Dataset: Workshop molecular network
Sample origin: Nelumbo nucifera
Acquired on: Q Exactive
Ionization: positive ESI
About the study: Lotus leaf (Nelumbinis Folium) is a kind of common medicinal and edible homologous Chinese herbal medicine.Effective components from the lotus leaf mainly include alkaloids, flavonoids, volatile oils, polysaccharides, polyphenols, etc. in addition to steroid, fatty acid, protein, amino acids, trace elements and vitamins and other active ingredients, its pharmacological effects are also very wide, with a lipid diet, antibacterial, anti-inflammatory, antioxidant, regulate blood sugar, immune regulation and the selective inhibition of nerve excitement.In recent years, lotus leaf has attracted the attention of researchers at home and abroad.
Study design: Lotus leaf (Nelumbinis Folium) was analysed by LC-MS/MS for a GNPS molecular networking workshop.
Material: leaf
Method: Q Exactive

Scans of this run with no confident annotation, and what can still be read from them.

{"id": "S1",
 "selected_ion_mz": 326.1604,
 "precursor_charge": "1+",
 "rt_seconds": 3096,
 "peaks": [[62.0607,21.7,"C2H8NO+"],[81.0704,1.9],[88.0219,100.0,"C3H6NS+"],[89.0255,2.8],[89.0601,2.4],[90.0178,2.0],[95.0858,2.0],[98.9845,8.9],[119.9937,11.5,"C3H6NS2+"],[326.1606,1.7,"precursor"]]}
Result: [M+H]+ of C17H27NOS2; a weak lead is CN(C)C(=S)Sc1cc(C(C)(C)C)c(O)c(C(C)(C)C)c1 or something close to it.
Candidates for C17H27NOS2 [M+H]+, with the chance of each: CN(C)C(=S)Sc1cc(C(C)(C)C)c(O)c(C(C)(C)C)c1 (0.39); none of these (0.61)

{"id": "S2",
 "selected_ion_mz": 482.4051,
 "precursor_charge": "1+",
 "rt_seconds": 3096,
 "peaks": [[57.0706,12.6,"C4H9+"],[71.0861,10.4,"C5H11+"],[85.1016,7.0,"C6H13+"],[87.0444,8.9,"C4H7O2+"],[89.0601,100.0],[97.1015,11.3,"C7H13+"],[125.0961,12.9,"C8H13O+"],[133.0858,58.1],[177.1120,11.6],[219.1740,11.0,"C15H23O+"]]}
Result: C25H56NO7+; most likely C25H52O7 as [M+NH4]+. No structure assigned. Class: Organooxygen compounds.
Candidates for C25H52O7 [M+NH4]+, with the chance of each: CCCCCCCCCCCCCOCCOCCOCCOCCOCCOCCO (0.21); CCCCCCCCCCCC(C)OCCOCCOCCOCCOCCOCCO (in silico) (0.12); CC(C)CCCCCCCCCCOCCOCCOCCOCCOCCOCCO (0.03); none of these (0.64)

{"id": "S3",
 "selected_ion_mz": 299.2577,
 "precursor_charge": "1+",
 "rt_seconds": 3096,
 "peaks": [[57.0706,87.9,"C4H9+"],[69.0704,78.3,"C5H9+"],[71.0861,82.6,"C5H11+"],[81.0703,75.8,"C6H9+"],[83.0859,75.5,"C6H11+"],[95.0858,100.0,"C7H11+"],[97.1014,75.6,"C7H13+"],[99.0806,76.9,"C6H11O+"],[109.1013,64.6,"C8H13+"],[233.8992,86.1]]}
Result: Tentatively the lipid FA 18:1;O (C18H34O3, [M+H]+).

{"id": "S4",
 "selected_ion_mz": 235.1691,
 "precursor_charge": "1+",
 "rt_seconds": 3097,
 "peaks": [[57.0706,16.3,"C4H9+"],[81.0703,1.4,"C6H9+"],[95.0857,1.9,"C7H11+"],[121.1012,1.4,"C9H13+"],[164.0954,1.4],[172.9776,2.2],[173.1010,1.5],[179.1063,23.0,"C11H15O2+"],[180.1096,3.0],[235.1686,100.0,"precursor"]]}
Result: [M+H]+ of C15H22O2; a weak lead is 3,5-Ditert-butyl-4-hydroxybenzaldehyde, CC(C)(C)c1cc(C=O)cc(C(C)(C)C)c1O or something close to it.
Candidates for C15H22O2 [M+H]+, with the chance of each: 3,5-Ditert-butyl-4-hydroxybenzaldehyde, CC(C)(C)c1cc(C=O)cc(C(C)(C)C)c1O (0.41); 3,5-Di-tert-butylsalicylaldehyde, CC(C)(C)c1cc(C=O)c(O)c(C(C)(C)C)c1 (0.06); none of these (0.53)

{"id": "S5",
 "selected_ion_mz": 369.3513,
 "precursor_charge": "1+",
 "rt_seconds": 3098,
 "peaks": [[81.0704,83.4,"C6H9+"],[89.0601,65.4],[95.0859,78.8,"C7H11+"],[109.1014,71.9,"C8H13+"],[119.0491,53.7],[123.1168,55.9,"C9H15+"],[135.1167,65.7,"C10H15+"],[147.1166,100.0,"C11H15+"],[161.1323,80.7,"C12H17+"],[324.3258,81.1]]}
Result: Likely Cholesterol, CC(C)CCCC(C)C1CCC2C3CC=C4CC(O)CCC4(C)C3CCC12C or a close isomer (C27H46O, [M+H-H2O]+). Class: Steroids and steroid derivatives.
Candidates, with the chance of each: Cholesterol, CC(C)CCCC(C)C1CCC2C3CC=C4CC(O)CCC4(C)C3CCC12C as [M+H-H2O]+ (0.32); CC(C)CCCC(C)C1CC2C3CC=C4CC(O)CCC4(C)C3CCC2(C)C1 as [M+H-H2O]+ (0.09); CCCCCCC(C)C1CCC2C3CC=C4CC(O)CCC4(C)C3CCC12C as [M+H-H2O]+ (0.09); 5-beta-cholestan-3-beta,6-beta-diol, CC(C)CCCC(C)C1CCC2C3CC(O)C4CC(O)CCC4(C)C3CCC12C as [M+H-2H2O]+ (0.07); Cholesta-3,5-diene, CC(C)CCCC(C)C1CCC2C3CC=C4C=CCCC4(C)C3CCC12C as [M+H]+ (0.05); none of these (0.38)

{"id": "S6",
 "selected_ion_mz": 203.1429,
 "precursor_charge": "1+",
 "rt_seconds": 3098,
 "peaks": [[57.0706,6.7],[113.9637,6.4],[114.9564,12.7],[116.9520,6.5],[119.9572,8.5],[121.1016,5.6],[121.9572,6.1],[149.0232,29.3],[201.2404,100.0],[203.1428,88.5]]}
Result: Ion formula C14H19O+; adduct and structure open. May be an in-source fragment. Much of the strong signal is not assigned to this ion.

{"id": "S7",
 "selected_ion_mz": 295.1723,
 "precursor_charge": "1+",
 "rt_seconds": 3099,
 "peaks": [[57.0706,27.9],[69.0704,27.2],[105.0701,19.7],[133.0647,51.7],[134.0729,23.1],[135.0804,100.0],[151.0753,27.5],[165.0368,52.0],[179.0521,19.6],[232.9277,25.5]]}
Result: Tentative formulas, best first: C17H27O2S+ (score 0.87, explains 73%). Under C17H27O2S+: assigned ions: 179.0521 C10H11OS+, 165.0368 C9H9OS+, 151.0753 C9H11O2+, 135.0804 C9H11O+, 133.0647 C9H9O+, 105.0701 C8H9+, 69.0704 C5H9+, 57.0706 C4H9+.

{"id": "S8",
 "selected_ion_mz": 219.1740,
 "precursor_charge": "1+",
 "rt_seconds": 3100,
 "peaks": [[203.1427,10.4,"C14H19O+"],[204.1466,1.7],[205.1590,1.9,"C14H21O+"],[219.1739,100.0,"precursor"]]}
Result: C15H23O+; most likely C15H22O as [M+H]+. No structure assigned.

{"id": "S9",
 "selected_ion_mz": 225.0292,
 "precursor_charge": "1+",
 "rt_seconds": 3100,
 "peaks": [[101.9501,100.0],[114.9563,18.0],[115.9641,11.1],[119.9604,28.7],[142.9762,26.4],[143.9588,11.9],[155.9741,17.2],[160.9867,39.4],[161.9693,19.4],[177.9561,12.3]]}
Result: Reads as inorganic or metal-containing ion.

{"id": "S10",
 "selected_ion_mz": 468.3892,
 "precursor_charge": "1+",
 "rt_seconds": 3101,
 "peaks": [[57.0706,11.4,"C4H9+"],[71.0861,11.0,"C5H11+"],[73.0653,3.1],[85.1016,8.0,"C6H13+"],[89.0601,100.0],[90.0633,3.8],[133.0858,51.1],[134.0892,3.0],[177.1118,9.5],[283.1746,4.1,"C12H27O7+"]]}
Result: [M+NH4]+ of C24H50O7; a weak lead is Hexaethylene glycol monododecyl ether, CCCCCCCCCCCCOCCOCCOCCOCCOCCOCCO or something close to it. Class: Organooxygen compounds.
Candidates for C24H50O7 [M+NH4]+, with the chance of each: Hexaethylene glycol monododecyl ether, CCCCCCCCCCCCOCCOCCOCCOCCOCCOCCO (0.34); none of these (0.66)

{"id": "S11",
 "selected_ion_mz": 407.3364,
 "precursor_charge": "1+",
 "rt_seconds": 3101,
 "peaks": [[57.0706,23.5,"C4H9+"],[71.0861,21.1,"C5H11+"],[85.1016,15.4,"C6H13+"],[89.0601,95.3],[94.0653,6.5],[133.0858,29.2],[195.0915,8.7],[212.1178,100.0],[213.1212,15.3],[313.1446,6.6]]}
Result: Ion formula C22H47O6+; adduct and structure open.

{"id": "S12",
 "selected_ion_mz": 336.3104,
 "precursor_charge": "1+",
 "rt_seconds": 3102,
 "peaks": [[57.0706,34.2,"C4H9+"],[67.0548,18.3,"C5H7+"],[71.0861,25.9,"C5H11+"],[81.0704,27.3,"C6H9+"],[88.0220,71.0],[89.0601,100.0],[95.0859,26.2,"C7H11+"],[109.1014,17.8,"C8H13+"],[133.0859,17.3],[151.0964,24.3,"C6H15O4+"]]}
Result: [M+NH4]+ of C18H38O4; a weak lead is Triethylene Glycol Monododecyl Ether, CCCCCCCCCCCCOCCOCCOCCO or something close to it. This scan alone may not settle the call.
Candidates for C18H38O4 [M+NH4]+, with the chance of each: Triethylene Glycol Monododecyl Ether, CCCCCCCCCCCCOCCOCCOCCO (0.32); none of these (0.68)

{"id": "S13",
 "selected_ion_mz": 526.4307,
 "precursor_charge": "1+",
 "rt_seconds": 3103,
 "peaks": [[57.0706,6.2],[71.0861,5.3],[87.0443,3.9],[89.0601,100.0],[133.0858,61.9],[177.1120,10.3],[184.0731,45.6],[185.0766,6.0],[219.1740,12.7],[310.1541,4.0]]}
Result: By mass alone: 133.0858 C6H13O3+, 89.0601 C4H9O2+, 71.0861 C5H11+. Commonly read as 133.0858 (polyethylene glycol unit), 89.0601 (polyethylene glycol unit), though other structures fit.

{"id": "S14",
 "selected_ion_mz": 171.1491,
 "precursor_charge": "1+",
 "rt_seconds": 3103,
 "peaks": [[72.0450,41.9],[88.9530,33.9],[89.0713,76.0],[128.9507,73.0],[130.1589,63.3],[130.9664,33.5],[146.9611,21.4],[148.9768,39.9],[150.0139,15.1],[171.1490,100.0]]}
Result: C9H19N2O+; most likely C9H18N2O as [M+H]+. No structure assigned.

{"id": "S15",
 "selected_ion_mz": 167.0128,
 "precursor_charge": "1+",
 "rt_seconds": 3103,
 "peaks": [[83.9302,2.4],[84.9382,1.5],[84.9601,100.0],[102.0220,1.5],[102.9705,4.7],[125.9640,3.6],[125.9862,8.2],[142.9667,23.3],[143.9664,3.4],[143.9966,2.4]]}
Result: Reads as inorganic or metal-containing ion.

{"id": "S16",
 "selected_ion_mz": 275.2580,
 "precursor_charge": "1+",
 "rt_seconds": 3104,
 "peaks": [[57.0706,34.6,"C4H9+"],[71.0861,22.4,"C5H11+"],[85.1016,14.4,"C6H13+"],[89.0601,37.0],[105.0701,8.4],[107.0706,16.6,"C4H11O3+"],[219.1742,12.7],[235.1688,100.0],[236.1725,10.6],[241.9616,7.2]]}
Result: Ion formula C16H35O3+; adduct and structure open.

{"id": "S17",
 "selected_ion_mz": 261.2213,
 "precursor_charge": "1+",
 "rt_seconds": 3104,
 "peaks": [[81.0703,45.5,"C6H9+"],[93.0702,42.4,"C7H9+"],[95.0858,43.0,"C7H11+"],[107.0857,31.8,"C8H11+"],[121.1012,46.8,"C9H13+"],[135.1167,39.4,"C10H15+"],[195.9396,36.1],[204.1378,100.0],[219.1739,44.3,"C15H23O+"],[261.2208,50.7,"precursor"]]}
Result: Ion formula C18H29O+; adduct and structure open.

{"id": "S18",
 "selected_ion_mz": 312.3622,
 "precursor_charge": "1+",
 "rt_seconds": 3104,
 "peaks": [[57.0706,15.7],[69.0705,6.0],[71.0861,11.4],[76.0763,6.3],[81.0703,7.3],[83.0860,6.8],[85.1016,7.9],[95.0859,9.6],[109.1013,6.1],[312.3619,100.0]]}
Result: Ion formula probably C21H46N+. This scan alone may not settle the call.

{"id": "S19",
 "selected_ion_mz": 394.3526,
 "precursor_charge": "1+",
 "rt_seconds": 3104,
 "peaks": [[57.0705,23.5,"C4H9+"],[71.0861,19.2,"C5H11+"],[89.0601,100.0],[95.0859,15.9,"C7H11+"],[133.0858,47.7],[149.0231,23.2],[150.0265,15.2],[151.0964,14.0,"C6H15O4+"],[155.0103,18.7],[195.1223,40.8,"C8H19O5+"]]}
Result: Ion formula probably C21H48NO5+. The call may need more than this one scan.

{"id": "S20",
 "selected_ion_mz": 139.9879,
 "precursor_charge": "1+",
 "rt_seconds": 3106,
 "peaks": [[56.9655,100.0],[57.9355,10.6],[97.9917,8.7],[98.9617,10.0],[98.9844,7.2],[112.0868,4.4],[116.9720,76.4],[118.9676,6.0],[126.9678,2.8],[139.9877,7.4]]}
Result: Reads as inorganic or metal-containing ion.

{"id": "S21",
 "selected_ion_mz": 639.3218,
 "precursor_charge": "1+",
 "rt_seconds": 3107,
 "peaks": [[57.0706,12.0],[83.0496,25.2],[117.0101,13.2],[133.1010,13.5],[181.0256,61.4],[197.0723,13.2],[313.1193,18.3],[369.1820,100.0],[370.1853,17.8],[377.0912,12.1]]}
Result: By mass alone: 133.1010 C10H13+, 83.0496 C5H7O+.

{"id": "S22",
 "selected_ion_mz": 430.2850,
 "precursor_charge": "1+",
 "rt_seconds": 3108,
 "peaks": [[94.0654,1.3],[203.1424,1.2],[212.1178,68.3,"C13H14N3+"],[213.1212,9.5],[219.1739,100.0,"C15H23O+"],[220.1773,17.7],[430.2836,5.0,"precursor"]]}
Result: Ion formula probably C28H36N3O+.
Candidates for C28H35N3O [M+H]+, with the chance of each: CC(C)(C)c1cc(CNC(=Nc2ccccc2)Nc2ccccc2)cc(C(C)(C)C)c1O (in silico) (0.13); none of these (0.87)

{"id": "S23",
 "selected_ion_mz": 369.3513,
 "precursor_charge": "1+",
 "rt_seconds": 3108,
 "peaks": [[57.0706,46.0,"C4H9+"],[81.0703,65.2,"C6H9+"],[95.0858,86.6,"C7H11+"],[109.1013,73.3,"C8H13+"],[121.1012,42.2,"C9H13+"],[123.1168,57.8,"C9H15+"],[135.1167,60.2,"C10H15+"],[147.1165,100.0,"C11H15+"],[161.1323,78.3,"C12H17+"],[219.1741,42.0]]}
Result: [M+H-2H2O]+ of C27H48O2; a weak lead is 5-beta-cholestan-3-beta,6-beta-diol, CC(C)CCCC(C)C1CCC2C3CC(O)C4CC(O)CCC4(C)C3CCC12C or something close to it. Class: Steroids and steroid derivatives.

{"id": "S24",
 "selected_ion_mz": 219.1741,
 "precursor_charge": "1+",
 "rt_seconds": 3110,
 "peaks": [[121.1010,0.5,"C9H13+"],[203.1428,10.3,"C14H19O+"],[204.1462,1.6],[205.1587,2.2,"C14H21O+"],[219.1740,100.0,"precursor"]]}
Result: C15H23O+; most likely C15H22O as [M+H]+. No structure assigned.
Candidates for C15H22O [M+H]+, with the chance of each: 2,2,3,4,5,6,7-heptamethyl-4H-1-benzofuran, CC1=C2OC(C)(C)C(C)=C2C(C)C(C)=C1C (0.28); 3,4,4a,8,8-pentamethyl-6,7-dihydro-5H-naphthalen-2-one, CC1=C(C)C2(C)CCCC(C)(C)C2=CC1=O (0.10); C=C(C)C1(CCC=C=O)CCC(C)=CC1C (0.09); Turmerone, CC(C)=CC(=O)CC(C)C1=CCC(C)=CC1 (0.03); none of these (0.50)

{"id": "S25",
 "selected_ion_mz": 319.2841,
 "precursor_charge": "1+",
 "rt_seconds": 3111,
 "peaks": [[57.0706,33.8,"C4H9+"],[58.0738,1.8],[69.0706,2.4],[71.0861,29.4,"C5H11+"],[85.1016,18.3,"C6H13+"],[89.0601,100.0],[90.0634,4.4],[107.0703,3.4],[133.0858,8.8],[151.0964,7.6,"C6H15O4+"]]}
Result: C18H39O4+; most likely C18H38O4 as [M+H]+. No structure assigned. Class: Organooxygen compounds.
Candidates for C18H38O4 [M+H]+, with the chance of each: Triethylene Glycol Monododecyl Ether, CCCCCCCCCCCCOCCOCCOCCO (0.30); none of these (0.70)

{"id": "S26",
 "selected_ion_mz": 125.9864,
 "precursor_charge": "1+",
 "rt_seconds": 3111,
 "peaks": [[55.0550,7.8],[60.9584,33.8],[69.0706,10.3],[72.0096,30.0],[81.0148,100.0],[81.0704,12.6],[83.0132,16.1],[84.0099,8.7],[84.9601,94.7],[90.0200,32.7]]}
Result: Unassigned.

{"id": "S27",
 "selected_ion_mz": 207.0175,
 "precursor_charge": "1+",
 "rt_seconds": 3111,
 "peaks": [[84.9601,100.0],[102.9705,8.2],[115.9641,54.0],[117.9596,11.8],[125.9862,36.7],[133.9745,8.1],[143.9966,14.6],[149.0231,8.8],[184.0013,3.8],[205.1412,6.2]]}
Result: Reads as inorganic or metal-containing ion.

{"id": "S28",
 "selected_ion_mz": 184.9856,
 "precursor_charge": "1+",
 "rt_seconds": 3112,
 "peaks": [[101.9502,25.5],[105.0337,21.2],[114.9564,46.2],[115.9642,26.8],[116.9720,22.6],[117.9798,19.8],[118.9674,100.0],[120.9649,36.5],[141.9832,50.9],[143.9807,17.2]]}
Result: Reads as inorganic or metal-containing ion.

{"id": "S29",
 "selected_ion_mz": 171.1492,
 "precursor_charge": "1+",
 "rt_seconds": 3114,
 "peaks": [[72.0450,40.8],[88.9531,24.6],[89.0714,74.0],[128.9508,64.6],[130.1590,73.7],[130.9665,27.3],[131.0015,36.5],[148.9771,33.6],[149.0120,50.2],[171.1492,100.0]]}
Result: C9H19N2O+; most likely C9H18N2O as [M+H]+. No structure assigned. Much of the strong signal is not assigned to this ion.

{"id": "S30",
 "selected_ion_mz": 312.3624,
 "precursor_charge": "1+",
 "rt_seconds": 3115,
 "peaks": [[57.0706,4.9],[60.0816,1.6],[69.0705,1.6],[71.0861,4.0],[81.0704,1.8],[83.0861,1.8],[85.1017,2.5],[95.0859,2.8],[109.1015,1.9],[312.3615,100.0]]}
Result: Ion formula probably C21H46N+.

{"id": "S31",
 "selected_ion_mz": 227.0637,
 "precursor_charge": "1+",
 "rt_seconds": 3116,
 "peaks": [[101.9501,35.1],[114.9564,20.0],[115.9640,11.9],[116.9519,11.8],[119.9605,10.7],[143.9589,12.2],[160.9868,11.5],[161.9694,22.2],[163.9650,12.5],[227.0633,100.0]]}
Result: Not annotated.

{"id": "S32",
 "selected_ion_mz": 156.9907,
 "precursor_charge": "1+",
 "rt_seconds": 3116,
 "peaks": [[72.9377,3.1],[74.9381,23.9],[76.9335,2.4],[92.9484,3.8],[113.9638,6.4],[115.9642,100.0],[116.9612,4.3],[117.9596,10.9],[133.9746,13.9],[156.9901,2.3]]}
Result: Reads as inorganic or metal-containing ion.

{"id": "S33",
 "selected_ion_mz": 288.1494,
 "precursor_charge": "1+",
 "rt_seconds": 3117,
 "peaks": [[57.0706,8.0,"C4H9+"],[81.0704,6.3,"C6H9+"],[94.0655,7.9,"C6H8N+"],[95.0858,7.9,"C7H11+"],[119.9937,18.0],[195.0916,73.6,"C13H11N2+"],[196.0954,9.2],[203.1271,14.3],[269.2273,7.5],[288.1489,100.0,"precursor"]]}
Result: [M+H]+ of C19H17N3; a weak lead is Triphenylguanidine, c1ccc(N=C(Nc2ccccc2)Nc2ccccc2)cc1 or something close to it.
Candidates for C19H17N3 [M+H]+, with the chance of each: Triphenylguanidine, c1ccc(N=C(Nc2ccccc2)Nc2ccccc2)cc1 (0.12); C.I. Basic Red 9, N=C1C=CC(=C(c2ccc(N)cc2)c2ccc(N)cc2)C=C1 (0.06); none of these (0.82)

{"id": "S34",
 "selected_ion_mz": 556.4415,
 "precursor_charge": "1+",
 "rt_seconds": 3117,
 "peaks": [[57.0706,7.0,"C4H9+"],[71.0860,6.9,"C5H11+"],[85.1015,4.9,"C6H13+"],[87.0446,5.3,"C4H7O2+"],[89.0601,100.0,"C4H9O2+"],[90.0635,4.8],[133.0859,56.3,"C6H13O3+"],[177.1119,9.2,"C8H17O4+"],[219.1740,14.7,"C15H23O+"],[317.1783,4.3]]}
Result: [M+NH4]+ of C28H58O9; a weak lead is Octaethylene glycol monododecyl ether, CCCCCCCCCCCCOCCOCCOCCOCCOCCOCCOCCOCCO or something close to it. Class: Organooxygen compounds.
Candidates for C28H58O9 [M+NH4]+, with the chance of each: Octaethylene glycol monododecyl ether, CCCCCCCCCCCCOCCOCCOCCOCCOCCOCCOCCOCCO (0.40); none of these (0.60)
